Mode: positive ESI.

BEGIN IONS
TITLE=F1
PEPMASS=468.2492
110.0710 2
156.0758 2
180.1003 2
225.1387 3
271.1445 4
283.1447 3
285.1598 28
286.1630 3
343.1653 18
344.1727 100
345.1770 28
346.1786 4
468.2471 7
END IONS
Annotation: Ion formula probably C26H34N3O5+. This scan alone may not settle the call. RT 4.2 min.
Peak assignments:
- 468.2471: C26H34N3O5+ (precursor)
- 344.1727: C19H24N2O4+•
- 343.1653: C19H23N2O4+
- 285.1598: C17H21N2O2+

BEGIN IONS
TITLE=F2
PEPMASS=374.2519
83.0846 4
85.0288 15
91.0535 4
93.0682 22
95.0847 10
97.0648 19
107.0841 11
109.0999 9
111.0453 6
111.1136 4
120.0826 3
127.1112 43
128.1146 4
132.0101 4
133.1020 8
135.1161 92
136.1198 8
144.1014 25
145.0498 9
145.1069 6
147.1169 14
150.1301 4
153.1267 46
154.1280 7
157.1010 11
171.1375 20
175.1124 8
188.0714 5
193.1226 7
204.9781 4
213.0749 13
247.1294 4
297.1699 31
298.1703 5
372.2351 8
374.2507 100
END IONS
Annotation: Fragments with one fitting formula: 157.1010 C12H13+, 147.1169 C11H15+, 133.1020 C10H13+, 97.0648 C6H9O+, 85.0288 C4H5O2+. RT 4.2 min.

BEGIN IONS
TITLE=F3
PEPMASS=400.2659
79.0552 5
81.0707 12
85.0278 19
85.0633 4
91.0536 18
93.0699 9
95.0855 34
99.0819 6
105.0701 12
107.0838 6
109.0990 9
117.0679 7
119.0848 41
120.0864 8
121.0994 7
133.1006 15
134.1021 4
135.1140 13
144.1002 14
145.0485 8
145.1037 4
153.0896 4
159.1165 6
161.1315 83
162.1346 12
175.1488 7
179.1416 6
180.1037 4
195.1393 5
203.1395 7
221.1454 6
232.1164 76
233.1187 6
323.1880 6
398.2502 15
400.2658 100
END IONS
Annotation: Fragments with one fitting formula: 105.0701 C8H9+, 95.0855 C7H11+, 93.0699 C7H9+, 81.0707 C6H9+. RT 4.3 min.

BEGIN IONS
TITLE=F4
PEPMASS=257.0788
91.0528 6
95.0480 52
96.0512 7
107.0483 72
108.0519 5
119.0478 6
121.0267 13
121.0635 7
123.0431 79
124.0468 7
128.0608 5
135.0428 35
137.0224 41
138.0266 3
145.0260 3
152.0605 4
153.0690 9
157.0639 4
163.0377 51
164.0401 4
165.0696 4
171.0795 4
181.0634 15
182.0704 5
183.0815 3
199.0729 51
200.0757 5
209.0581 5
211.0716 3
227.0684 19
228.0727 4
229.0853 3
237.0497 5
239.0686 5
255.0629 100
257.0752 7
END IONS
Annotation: Neutral losses: CH2O to 227.0684. RT 4.3 min.

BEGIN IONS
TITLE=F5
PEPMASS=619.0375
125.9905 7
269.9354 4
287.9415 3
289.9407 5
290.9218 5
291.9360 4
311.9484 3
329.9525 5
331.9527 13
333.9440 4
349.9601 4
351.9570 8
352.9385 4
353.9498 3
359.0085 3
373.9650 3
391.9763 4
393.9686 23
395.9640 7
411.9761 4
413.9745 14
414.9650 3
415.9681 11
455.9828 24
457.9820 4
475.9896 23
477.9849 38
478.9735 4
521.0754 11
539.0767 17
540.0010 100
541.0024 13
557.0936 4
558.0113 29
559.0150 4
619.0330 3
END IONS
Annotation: Reads as inorganic or metal-containing ion. RT 4.3 min.

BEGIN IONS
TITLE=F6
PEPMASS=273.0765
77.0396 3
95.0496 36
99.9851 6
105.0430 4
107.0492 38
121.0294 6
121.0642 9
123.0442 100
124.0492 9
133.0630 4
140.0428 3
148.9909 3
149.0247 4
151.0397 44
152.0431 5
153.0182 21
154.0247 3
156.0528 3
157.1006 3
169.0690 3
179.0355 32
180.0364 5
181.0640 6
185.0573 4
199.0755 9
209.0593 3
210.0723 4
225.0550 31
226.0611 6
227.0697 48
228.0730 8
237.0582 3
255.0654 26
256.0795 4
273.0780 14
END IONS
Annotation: Tentatively BIDD:ER0071, O=C1c2c(O)cc(O)cc2OCC1c1ccc(O)cc1 (C15H12O5, [M+H]+). RT 4.6 min.
Peak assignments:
- 273.0780: C15H13O5+ (precursor)
- 255.0654: C15H11O4+ loss of H2O
- 225.0550: C14H9O3+ loss of CH4O2
- 199.0755: C13H11O2+ loss of C2H2O3
- 153.0182: C7H5O4+
- 151.0397: C8H7O3+
- 123.0442: C7H7O2+
- 121.0642: C8H9O+
- 121.0294: C7H5O2+
- 107.0492: C7H7O+
- 95.0496: C6H7O+
Candidates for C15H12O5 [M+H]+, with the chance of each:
- BIDD:ER0071, O=C1c2c(O)cc(O)cc2OCC1c1ccc(O)cc1 (51%)
- 6-Hydroxydihydrodaidzein, O=C1c2cc(O)c(O)cc2OCC1c1ccc(O)cc1 (18%)
- 8-Hydroxydihydrodaidzein, O=C1c2ccc(O)c(O)c2OCC1c1ccc(O)cc1 (5%)
- 7,8-dihydroxy-3-(4-hydroxyphenyl)-3,4-dihydrochromen-2-one, O=C1Oc2c(ccc(O)c2O)CC1c1ccc(O)cc1 (4%)
- other (22%)

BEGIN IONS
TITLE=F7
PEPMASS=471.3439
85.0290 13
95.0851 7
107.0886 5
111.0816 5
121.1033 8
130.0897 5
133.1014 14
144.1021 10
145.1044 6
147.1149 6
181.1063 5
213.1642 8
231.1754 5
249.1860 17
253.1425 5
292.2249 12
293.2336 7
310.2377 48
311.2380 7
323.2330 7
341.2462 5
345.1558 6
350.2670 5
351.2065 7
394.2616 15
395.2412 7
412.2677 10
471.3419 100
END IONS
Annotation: Fragments with one fitting formula: 144.1021 C7H14NO2+, 133.1014 C10H13+, 95.0851 C7H11+, 85.0290 C4H5O2+. RT 4.8 min.

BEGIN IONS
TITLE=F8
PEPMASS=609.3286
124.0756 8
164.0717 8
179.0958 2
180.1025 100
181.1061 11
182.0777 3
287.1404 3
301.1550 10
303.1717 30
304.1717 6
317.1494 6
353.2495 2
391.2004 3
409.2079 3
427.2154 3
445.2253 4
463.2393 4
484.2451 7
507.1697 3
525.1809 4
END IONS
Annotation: Likely formula C33H44N4O7 ([M+H]+, ion C33H45N4O7+). RT 4.8 min.
Peak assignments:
- 484.2451: C26H34N3O6+
- 445.2253: C26H29N4O3+
- 317.1494: C17H21N2O4+
- 304.1717: C21H22NO+
- 303.1717: C17H23N2O3+
- 301.1550: C17H21N2O3+
- 180.1025: C10H14NO2+
- 164.0717: C9H10NO2+
- 124.0756: C7H10NO+
Candidates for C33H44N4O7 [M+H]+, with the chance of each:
- CCC1=C(C)C(Cc2[nH]c(Cc3[nH]c(CC4NC(=O)C(C)=C4CCO)c(C)c3CCC(=O)O)c(CCC(=O)O)c2C)NC1=O (30%)
- CC=C1C(=O)NC(Cc2[nH]c(Cc3[nH]c(=CC4NC(=O)C(C)C4CC)c(=CO)c3CCC(=O)O)c(CCC(=O)O)c2C)C1C (4%)
- CCC1C(=O)NC(Cc2[nH]c(Cc3[nH]c(C=C4NC(=O)C(C)C4CC)c(C)c3CCC(=O)O)c(CCC(=O)O)c2C)C1=CO (4%)
- other (62%)

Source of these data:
Organism or sample type: Acinonyx jubatus
Mass spectrometer: maXis
Preparation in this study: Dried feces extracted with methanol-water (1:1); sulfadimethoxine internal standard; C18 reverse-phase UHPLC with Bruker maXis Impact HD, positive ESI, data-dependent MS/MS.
Sample metadata: health: unhealthy; method: C18 positive ESI maXis; treatment: original diet (Special Beef); material: feces
Study: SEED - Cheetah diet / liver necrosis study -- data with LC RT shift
Keywords: cheetah, liver, diet, food, fecal, retention time shift
MassIVE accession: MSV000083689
